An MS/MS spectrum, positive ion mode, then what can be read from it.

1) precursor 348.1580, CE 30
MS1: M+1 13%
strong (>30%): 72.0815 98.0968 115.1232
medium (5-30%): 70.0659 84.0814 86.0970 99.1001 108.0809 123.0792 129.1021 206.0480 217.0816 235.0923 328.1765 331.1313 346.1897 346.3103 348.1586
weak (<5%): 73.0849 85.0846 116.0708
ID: Candidate ion formulas, none certain: C14H26N3O5S+ 0.52. The first would be C14H25N3O5S as [M+H]+. Assuming C14H26N3O5S+: assigned ions: 331.1313 C14H23N2O5S+, 217.0816 C8H13N2O5+, 206.0480 C7H12NO4S+, 129.1021 C6H13N2O+, 116.0708 C5H10NO2+, 115.1232 C6H15N2+, 108.0809 C7H10N+, 98.0968 C6H12N+, 86.0970 C5H12N+, 84.0814 C5H10N+, 72.0815 C4H10N+, 70.0659 C4H8N+. Eluted at 157 s.

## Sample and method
Sample origin: Mus musculus gut microbiota
Instrument: Thermo Q Exactive Orbitrap
Sample metadata: treatment: 13C-inulin; method: HILIC positive mode; dose: 4 g/L; time: 24 h; material: culture medium of fecal microbiota; chromatography: HILIC; SeQuant ZIC-HILIC (150 x 2.1mm, 5um)
Data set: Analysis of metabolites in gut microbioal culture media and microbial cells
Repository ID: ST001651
